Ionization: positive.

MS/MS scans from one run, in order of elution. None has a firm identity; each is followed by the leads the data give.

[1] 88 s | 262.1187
mz:262.1170 int:103 [precursor], mz:244.1086 int:75 [C13H14N3O2+ (H2O lost)], mz:216.1140 int:227 [C12H14N3O+ (CH2O2 lost)], mz:205.0977 int:260 [C11H13N2O2+ (C2H3NO lost)], mz:198.1033 int:23, mz:189.0739 int:77, mz:188.0708 int:999 [C11H10NO2+ (C2H6N2O lost)], mz:187.0869 int:75 [C11H11N2O+ (C2H5NO2 lost)], mz:171.0920 int:24, mz:170.0602 int:56 [C11H8NO+ (C2H8N2O2 lost)], mz:159.0921 int:98 [C10H11N2+], mz:147.1137 int:20, mz:146.0601 int:135 [C9H8NO+], mz:144.0807 int:24, mz:132.1018 int:26, mz:132.0808 int:296 [C9H10N+], mz:130.0656 int:164 [C9H8N+], mz:129.1024 int:54, mz:120.0811 int:134 [C8H10N+], mz:110.0714 int:25, mz:86.0967 int:270 [C5H12N+], mz:85.0399 int:97 [C3H5N2O+], mz:84.0810 int:115 [C5H10N+], mz:84.0445 int:52 [C4H6NO+], mz:72.0812 int:93 [C4H10N+], mz:70.0655 int:273 [C4H8N+]
ID: [M+H]+ of C13H15N3O3; probably Glycyl-tryptophan, NCC(=O)NC(Cc1c[nH]c2ccccc12)C(=O)O or a near isomer. Class: Carboxylic acids and derivatives. Confidence 0.74.
Ranked candidates for C13H15N3O3 [M+H]+: Glycyl-tryptophan, NCC(=O)NC(Cc1c[nH]c2ccccc12)C(=O)O: 74%; other: 26%

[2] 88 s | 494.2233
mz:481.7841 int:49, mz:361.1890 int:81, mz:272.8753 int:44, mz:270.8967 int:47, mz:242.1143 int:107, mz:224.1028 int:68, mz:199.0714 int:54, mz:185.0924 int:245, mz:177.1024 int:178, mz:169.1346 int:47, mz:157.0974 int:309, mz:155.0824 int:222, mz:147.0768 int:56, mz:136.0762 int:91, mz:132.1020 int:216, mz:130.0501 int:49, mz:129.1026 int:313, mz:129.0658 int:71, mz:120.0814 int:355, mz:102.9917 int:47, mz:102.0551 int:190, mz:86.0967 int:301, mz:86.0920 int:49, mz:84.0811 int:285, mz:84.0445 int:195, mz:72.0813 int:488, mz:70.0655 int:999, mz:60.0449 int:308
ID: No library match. Formula: undetermined. Small ions: 157.0974 C7H13N2O2+, 147.0768 C5H11N2O3+, 136.0762 C8H10NO+, 132.1020 C6H14NO2+, 129.1026 C6H13N2O+, 129.0658 C5H9N2O2+, 120.0814 C8H10N+, 102.0551 C4H8NO2+, 86.0967 C5H12N+, 84.0811 C5H10N+, 84.0445 C4H6NO+, 72.0813 C4H10N+, 70.0655 C4H8N+, 60.0449 C2H6NO+.

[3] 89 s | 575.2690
mz:444.1742 int:68 [C17H26N5O9+], mz:373.1349 int:181 [C14H21N4O8+], mz:355.1259 int:384 [C14H19N4O7+], mz:332.1583 int:50, mz:244.1299 int:217 [C10H18N3O4+], mz:244.0934 int:268 [C9H14N3O5+], mz:227.0664 int:307 [C9H11N2O5+], mz:226.0833 int:72 [C9H12N3O4+], mz:217.0827 int:78, mz:209.0558 int:70 [C9H9N2O4+], mz:200.1040 int:58 [C8H14N3O3+], mz:199.0706 int:53, mz:181.0611 int:171 [C8H9N2O3+], mz:169.0973 int:353 [C8H13N2O2+], mz:155.0822 int:142 [C7H11N2O2+], mz:141.1023 int:209 [C7H13N2O+], mz:136.0760 int:75 [C8H10NO+], mz:133.0610 int:49 [C4H9N2O3+], mz:132.1022 int:300 [C6H14NO2+], mz:129.1027 int:44 [C6H13N2O+], mz:129.0659 int:73 [C5H9N2O2+], mz:102.0551 int:196 [C4H8NO2+], mz:101.0711 int:999 [C4H9N2O+], mz:86.0968 int:218 [C5H12N+], mz:84.0445 int:620 [C4H6NO+], mz:72.0812 int:267 [C4H10N+], mz:70.0656 int:391 [C4H8N+], mz:60.0448 int:50 [C2H6NO+]
ID: Likely formula C23H38N6O11 ([M+H]+, ion C23H39N6O11+). Confidence 0.81.

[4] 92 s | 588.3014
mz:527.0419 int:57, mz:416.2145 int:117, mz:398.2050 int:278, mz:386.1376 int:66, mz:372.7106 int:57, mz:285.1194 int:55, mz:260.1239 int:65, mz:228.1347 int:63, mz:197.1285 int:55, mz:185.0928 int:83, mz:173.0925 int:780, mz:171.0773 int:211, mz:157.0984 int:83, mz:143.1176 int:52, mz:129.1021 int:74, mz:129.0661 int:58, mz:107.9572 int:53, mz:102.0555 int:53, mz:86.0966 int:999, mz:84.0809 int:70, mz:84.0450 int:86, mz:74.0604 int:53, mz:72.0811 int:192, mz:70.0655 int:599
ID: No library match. Formula: undetermined. Small ions: 173.0925 C7H13N2O3+, 129.0661 C5H9N2O2+, 102.0555 C4H8NO2+, 86.0966 C5H12N+, 84.0809 C5H10N+, 84.0450 C4H6NO+, 74.0604 C3H8NO+, 72.0811 C4H10N+, 70.0655 C4H8N+.

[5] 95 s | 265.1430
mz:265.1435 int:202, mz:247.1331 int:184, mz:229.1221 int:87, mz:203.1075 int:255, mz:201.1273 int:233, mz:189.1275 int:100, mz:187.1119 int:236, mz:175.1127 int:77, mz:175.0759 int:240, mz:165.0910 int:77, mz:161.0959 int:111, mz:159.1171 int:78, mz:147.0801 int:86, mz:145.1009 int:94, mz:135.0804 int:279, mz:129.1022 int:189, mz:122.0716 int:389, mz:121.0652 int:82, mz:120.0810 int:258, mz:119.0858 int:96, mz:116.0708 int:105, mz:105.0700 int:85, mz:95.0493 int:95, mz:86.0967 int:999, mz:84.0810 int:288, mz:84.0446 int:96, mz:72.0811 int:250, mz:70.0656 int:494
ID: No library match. Formula: undetermined. Precursor loses H2O to 247.1331, CH2O2 + H2O to 201.1273. Small ions: 159.1171 C12H15+, 145.1009 C11H13+, 135.0804 C9H11O+, 122.0716 C6H8N3+, 121.0652 C8H9O+, 120.0810 C8H10N+, 119.0858 C9H11+, 116.0708 C5H10NO2+, 105.0700 C8H9+, 95.0493 C6H7O+, 86.0967 C5H12N+, 84.0810 C5H10N+, 84.0446 C4H6NO+, 72.0811 C4H10N+, 70.0656 C4H8N+.

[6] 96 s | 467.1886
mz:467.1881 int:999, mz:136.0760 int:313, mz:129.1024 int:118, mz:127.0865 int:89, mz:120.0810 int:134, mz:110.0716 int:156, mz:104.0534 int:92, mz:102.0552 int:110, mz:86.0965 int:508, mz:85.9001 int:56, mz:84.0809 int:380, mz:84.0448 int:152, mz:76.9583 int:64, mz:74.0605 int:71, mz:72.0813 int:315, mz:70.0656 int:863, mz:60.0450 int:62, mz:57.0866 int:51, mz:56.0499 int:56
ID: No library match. Formula candidates: C19H27N6O8+ 0.22; C18H31N2O12+ 0.09. Small ions: 136.0760 C8H10NO+, 129.1024 C6H13N2O+, 120.0810 C8H10N+, 110.0716 C5H8N3+, 102.0552 C4H8NO2+, 86.0965 C5H12N+, 84.0809 C5H10N+, 84.0448 C4H6NO+, 74.0605 C3H8NO+, 72.0813 C4H10N+, 70.0656 C4H8N+, 60.0450 C2H6NO+, 56.0499 C3H6N+.

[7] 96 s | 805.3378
mz:788.6773 int:70, mz:364.1458 int:69, mz:250.0556 int:54, mz:244.1308 int:96 [C11H14N7+], mz:226.1190 int:140 [C10H16N3O3+], mz:213.0871 int:282, mz:129.1023 int:999 [C6H13N2O+], mz:125.0973 int:53, mz:84.0811 int:405 [C5H10N+], mz:75.9466 int:61, mz:70.0656 int:247 [C4H8N+]
ID: Likely formula C32H52N8O14S ([M+H]+, ion C32H53N8O14S+). Confidence 0.72.
Ranked candidates for C32H52N8O14S [M+H]+: CSCCC(NC(=O)C(CC(=O)O)NC(=O)C1CCCN1C(=O)C(CCC(=O)O)NC(=O)C(CCCCN)NC(=O)C(N)CC(=O)O)C(=O)NC(C)C(=O)O (in silico): 7%; CSCCC(NC(=O)C(CC(=O)O)NC(=O)C1CCCN1C(=O)C(CCCCN)NC(=O)C(CC(=O)O)NC(=O)C(CO)NC(C)=O)C(=O)NC(C)C(=O)O: 6%; other: 87%

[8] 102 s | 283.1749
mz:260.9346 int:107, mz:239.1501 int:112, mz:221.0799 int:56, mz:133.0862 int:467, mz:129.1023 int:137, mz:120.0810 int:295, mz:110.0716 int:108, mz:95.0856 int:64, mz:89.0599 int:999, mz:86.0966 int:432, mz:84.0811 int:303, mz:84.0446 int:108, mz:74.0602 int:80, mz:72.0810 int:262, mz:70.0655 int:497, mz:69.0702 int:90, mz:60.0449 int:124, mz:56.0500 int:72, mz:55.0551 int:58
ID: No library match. Formula: undetermined. Small ions: 133.0862 C6H13O3+, 129.1023 C6H13N2O+, 120.0810 C8H10N+, 110.0716 C5H8N3+, 89.0599 C4H9O2+, 86.0966 C5H12N+, 84.0811 C5H10N+, 84.0446 C4H6NO+, 74.0602 C3H8NO+, 72.0810 C4H10N+, 70.0655 C4H8N+, 69.0702 C5H9+, 60.0449 C2H6NO+, 56.0500 C3H6N+.

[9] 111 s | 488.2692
mz:302.1716 int:91 [C13H24N3O5+], mz:272.1239 int:73 [C11H18N3O5+], mz:243.1346 int:67 [C11H19N2O4+], mz:229.1181 int:175 [C10H17N2O4+], mz:215.1387 int:313 [C10H19N2O3+], mz:203.1029 int:62 [C8H15N2O4+], mz:201.0873 int:94 [C8H13N2O4+], mz:187.1079 int:157 [C8H15N2O3+], mz:173.1287 int:72 [C8H17N2O2+], mz:171.1127 int:65 [C8H15N2O2+], mz:159.1130 int:62 [C7H15N2O2+], mz:147.0772 int:80 [C5H11N2O3+], mz:143.1176 int:89 [C7H15N2O+], mz:136.0757 int:78 [C8H10NO+], mz:130.0863 int:61 [C6H12NO2+], mz:130.0500 int:62 [C5H8NO3+], mz:129.1023 int:329 [C6H13N2O+], mz:118.0864 int:255 [C5H12NO2+], mz:110.0714 int:146 [C5H8N3+], mz:102.0552 int:252 [C4H8NO2+], mz:101.0711 int:93 [C4H9N2O+], mz:86.0966 int:697 [C5H12N+], mz:84.0811 int:285 [C5H10N+], mz:84.0445 int:427 [C4H6NO+], mz:74.0606 int:82 [C3H8NO+], mz:72.0812 int:999 [C4H10N+], mz:71.0691 int:66, mz:70.0656 int:914 [C4H8N+]
ID: Tentative composition C21H38N5O8+. This scan alone may not settle the call. Confidence 0.68.

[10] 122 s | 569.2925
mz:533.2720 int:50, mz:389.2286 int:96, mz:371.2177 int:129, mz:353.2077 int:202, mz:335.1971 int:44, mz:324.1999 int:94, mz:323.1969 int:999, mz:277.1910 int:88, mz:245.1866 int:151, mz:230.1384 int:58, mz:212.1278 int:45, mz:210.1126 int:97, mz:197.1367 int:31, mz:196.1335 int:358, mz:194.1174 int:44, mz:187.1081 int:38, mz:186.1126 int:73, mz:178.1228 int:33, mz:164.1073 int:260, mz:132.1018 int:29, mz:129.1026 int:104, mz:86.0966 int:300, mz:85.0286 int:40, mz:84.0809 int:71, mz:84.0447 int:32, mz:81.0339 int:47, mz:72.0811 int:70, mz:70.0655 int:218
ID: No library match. Formula candidates: C25H41N6O9+ 0.09. Precursor loses C12H20O10 to 245.1866. Small ions: 164.1073 C10H14NO+, 129.1026 C6H13N2O+, 86.0966 C5H12N+, 84.0809 C5H10N+, 72.0811 C4H10N+, 70.0655 C4H8N+.

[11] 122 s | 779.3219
mz:674.2750 int:46, mz:546.2205 int:39, mz:460.2036 int:176, mz:355.1626 int:100, mz:327.1667 int:37, mz:320.1245 int:78, mz:284.1244 int:226 [C12H18N3O5+], mz:227.1029 int:354 [C10H15N2O4+], mz:213.0869 int:68 [C9H13N2O4+], mz:205.0970 int:76 [C11H13N2O2+], mz:199.1080 int:323 [C9H15N2O3+], mz:185.0924 int:70 [C8H13N2O3+], mz:177.1018 int:32, mz:129.1024 int:70 [C6H13N2O+], mz:120.0809 int:507 [C8H10N+], mz:115.0867 int:36, mz:106.0500 int:44 [C3H8NO3+], mz:102.0551 int:59 [C4H8NO2+], mz:86.0966 int:45 [C5H12N+], mz:84.0810 int:66 [C5H10N+], mz:84.0444 int:40, mz:70.0655 int:999 [C4H8N+]
ID: Tentative composition C33H47N8O14+. Class: Polypeptides. Confidence 0.73.

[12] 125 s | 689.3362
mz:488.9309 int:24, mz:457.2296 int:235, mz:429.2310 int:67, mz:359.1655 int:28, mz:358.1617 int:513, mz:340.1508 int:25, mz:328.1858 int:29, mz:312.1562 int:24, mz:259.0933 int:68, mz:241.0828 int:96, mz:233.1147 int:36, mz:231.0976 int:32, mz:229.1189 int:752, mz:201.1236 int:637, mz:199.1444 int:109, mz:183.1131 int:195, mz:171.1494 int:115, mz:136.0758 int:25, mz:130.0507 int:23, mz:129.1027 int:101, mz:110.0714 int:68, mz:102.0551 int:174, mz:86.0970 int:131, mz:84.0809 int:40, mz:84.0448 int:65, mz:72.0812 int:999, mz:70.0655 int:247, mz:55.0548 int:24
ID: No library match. Formula: undetermined. Small ions: 171.1494 C9H19N2O+, 129.1027 C6H13N2O+, 110.0714 C5H8N3+, 102.0551 C4H8NO2+, 86.0970 C5H12N+, 84.0448 C4H6NO+, 72.0812 C4H10N+, 70.0655 C4H8N+.

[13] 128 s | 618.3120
mz:414.1984 int:138, mz:386.2022 int:84, mz:316.1315 int:58, mz:315.1298 int:830, mz:244.0931 int:999 [C9H14N3O5+], mz:227.0671 int:167, mz:226.0835 int:120, mz:209.0553 int:36, mz:205.1181 int:153 [C8H17N2O4+], mz:187.1082 int:96 [C8H15N2O3+], mz:171.1133 int:62 [C8H15N2O2+], mz:169.0974 int:35, mz:159.1128 int:35, mz:143.1183 int:78 [C7H15N2O+], mz:133.0610 int:363 [C4H9N2O3+], mz:129.1023 int:195 [C6H13N2O+], mz:129.0660 int:87 [C5H9N2O2+], mz:110.0716 int:84 [C5H8N3+], mz:102.0553 int:77 [C4H8NO2+], mz:101.0712 int:108 [C4H9N2O+], mz:88.0392 int:112 [C3H6NO2+], mz:87.0557 int:37, mz:86.0966 int:336 [C5H12N+], mz:84.0811 int:189 [C5H10N+], mz:84.0447 int:219 [C4H6NO+], mz:72.0813 int:267 [C4H10N+], mz:70.0656 int:619 [C4H8N+], mz:60.0450 int:87 [C2H6NO+]
ID: Likely formula C25H43N7O11 ([M+H]+, ion C25H44N7O11+). Class: Carboxylic acids and derivatives. Confidence 0.90.
Ranked candidates for C25H43N7O11 [M+H]+: CC(NC(=O)C(CCC(N)=O)NC(=O)C(N)CC(=O)O)C(=O)NC(C(=O)NC(CO)C(=O)NC(C(=O)O)C(C)C)C(C)C (in silico): 15%; other: 85%

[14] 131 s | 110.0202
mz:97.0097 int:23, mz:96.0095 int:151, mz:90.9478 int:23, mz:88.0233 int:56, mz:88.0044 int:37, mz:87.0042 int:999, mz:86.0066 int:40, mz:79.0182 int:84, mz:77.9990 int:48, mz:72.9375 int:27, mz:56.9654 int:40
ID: Likely magnesium adduct ion: MgC2H4N3O+. This scan alone may not settle the call. Confidence 0.90.

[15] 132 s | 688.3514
mz:688.3437 int:207, mz:471.2083 int:182 [C20H31N4O9+], mz:358.1246 int:524, mz:270.1460 int:126, mz:245.0771 int:999 [C9H13N2O6+], mz:229.0821 int:735 [C9H13N2O5+], mz:218.1504 int:388 [C9H20N3O3+], mz:217.0825 int:230, mz:200.1396 int:112 [C9H18N3O2+], mz:187.1080 int:196 [C8H15N2O3+], mz:185.0557 int:176 [C7H9N2O4+], mz:159.1130 int:118 [C7H15N2O2+], mz:147.1129 int:368 [C6H15N2O2+], mz:130.0866 int:228 [C6H12NO2+], mz:130.0502 int:119 [C5H8NO3+], mz:129.1025 int:785 [C6H13N2O+], mz:114.0551 int:552 [C5H8NO2+], mz:110.0714 int:103 [C5H8N3+], mz:102.0551 int:783 [C4H8NO2+], mz:88.0395 int:294 [C3H6NO2+], mz:87.0557 int:129 [C3H7N2O+], mz:86.0966 int:892 [C5H12N+], mz:86.0602 int:113 [C4H8NO+], mz:84.0810 int:599 [C5H10N+], mz:84.0446 int:325 [C4H6NO+], mz:74.0605 int:136 [C3H8NO+], mz:72.0812 int:943 [C4H10N+], mz:70.0656 int:850 [C4H8N+]
ID: Tentative composition C29H50N7O12+. Confidence 0.62.

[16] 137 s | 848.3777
mz:848.3790 int:999 [precursor], mz:777.3327 int:107, mz:714.4431 int:75, mz:590.2921 int:306, mz:563.2473 int:88, mz:519.2548 int:371, mz:448.2181 int:339, mz:422.2050 int:135, mz:377.1791 int:327, mz:376.1955 int:385, mz:351.1649 int:105, mz:305.1590 int:513, mz:281.0746 int:129, mz:280.1243 int:114, mz:198.1068 int:67, mz:185.1649 int:112 [C10H21N2O+], mz:155.0817 int:89 [C7H11N2O2+], mz:137.9826 int:69, mz:133.1243 int:66, mz:129.1022 int:270 [C6H13N2O+], mz:110.0707 int:84 [C5H8N3+], mz:102.0552 int:95 [C4H8NO2+], mz:86.0966 int:647 [C5H12N+], mz:84.0811 int:300 [C5H10N+], mz:84.0444 int:132 [C4H6NO+], mz:74.0604 int:78 [C3H8NO+], mz:72.0811 int:234 [C4H10N+], mz:70.0655 int:781 [C4H8N+]
ID: Tentative composition C35H55N9NaO14+. Another ion of the same compound would help confirm this. Confidence 0.70.

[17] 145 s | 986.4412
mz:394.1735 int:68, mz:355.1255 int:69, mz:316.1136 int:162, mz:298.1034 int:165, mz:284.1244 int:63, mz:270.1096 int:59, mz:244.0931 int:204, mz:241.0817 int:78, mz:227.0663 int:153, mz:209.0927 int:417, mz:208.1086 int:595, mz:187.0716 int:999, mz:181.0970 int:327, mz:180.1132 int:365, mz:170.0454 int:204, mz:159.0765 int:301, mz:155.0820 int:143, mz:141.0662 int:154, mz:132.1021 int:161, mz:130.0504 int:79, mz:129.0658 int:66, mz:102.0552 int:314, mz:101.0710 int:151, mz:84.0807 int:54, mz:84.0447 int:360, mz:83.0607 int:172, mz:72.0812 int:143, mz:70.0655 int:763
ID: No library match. Formula: undetermined. Small ions: 159.0765 C6H11N2O3+, 155.0820 C7H11N2O2+, 141.0662 C6H9N2O2+, 132.1021 C6H14NO2+, 130.0504 C5H8NO3+, 129.0658 C5H9N2O2+, 102.0552 C4H8NO2+, 101.0710 C4H9N2O+, 84.0807 C5H10N+, 84.0447 C4H6NO+, 83.0607 C4H7N2+, 72.0812 C4H10N+, 70.0655 C4H8N+.

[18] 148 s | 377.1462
mz:377.1462 int:999 [precursor], mz:359.1357 int:54 [C17H19N4O5+ (H2O lost)], mz:244.0918 int:61, mz:243.0880 int:992 [C12H11N4O2+ (piece *n1c2nc(=O)[nH]c(=O)c-2nc2cc(C)c(C)cc21)], mz:216.0770 int:53 [C11H10N3O2+], mz:200.0817 int:30, mz:172.0872 int:82 [C10H10N3+], mz:147.1129 int:29, mz:136.0759 int:32, mz:130.0864 int:30, mz:129.1024 int:115 [C6H13N2O+], mz:120.0809 int:119 [C8H10N+], mz:116.0708 int:36, mz:110.0715 int:74 [C5H8N3+], mz:99.0441 int:77 [C5H7O2+], mz:86.0966 int:314 [C5H12N+], mz:84.0810 int:115 [C5H10N+], mz:84.0446 int:48 [C4H6NO+], mz:81.0338 int:47 [C5H5O+], mz:75.0444 int:37, mz:74.0604 int:39, mz:72.0812 int:171 [C4H10N+], mz:71.0495 int:49 [C4H7O+], mz:70.0655 int:397 [C4H8N+], mz:69.0339 int:118 [C4H5O+], mz:61.0289 int:35, mz:60.0449 int:43 [C2H6NO+], mz:57.0341 int:72 [C3H5O+]
ID: Likely Riboflavin, Cc1cc2nc3c(=O)[nH]c(=O)nc-3n(CC(O)C(O)C(O)CO)c2cc1C (C17H20N4O6, [M+H]+). Class: Pteridines and derivatives. Confidence 0.88.
Ranked candidates for C17H20N4O6 [M+H]+: Riboflavin, Cc1cc2nc3c(=O)[nH]c(=O)nc-3n(CC(O)C(O)C(O)CO)c2cc1C: 88%; other: 12%

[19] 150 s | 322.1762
mz:235.1192 int:24, mz:223.1077 int:26, mz:192.1021 int:329 [C11H14NO2+], mz:166.0865 int:333 [C9H12NO2+], mz:164.1072 int:20, mz:157.0974 int:164 [C7H13N2O2+], mz:146.0966 int:224 [C10H12N+], mz:132.0116 int:54, mz:130.1059 int:43, mz:129.1024 int:999 [C6H13N2O+], mz:120.0809 int:461 [C8H10N+], mz:110.0713 int:46 [C5H8N3+], mz:86.0966 int:278 [C5H12N+], mz:84.0810 int:71 [C5H10N+], mz:84.0445 int:39, mz:72.0811 int:455 [C4H10N+], mz:70.0655 int:155 [C4H8N+]
ID: Tentatively Val-Gly-Phe, CC(C)C(N)C(=O)NCC(=O)NC(Cc1ccccc1)C(=O)O or a related isomer (C16H23N3O4, [M+H]+). Class: Polypeptides. Confidence 0.65.
Ranked candidates for C16H23N3O4 [M+H]+: Val-Gly-Phe, CC(C)C(N)C(=O)NCC(=O)NC(Cc1ccccc1)C(=O)O: 65%; other: 35%
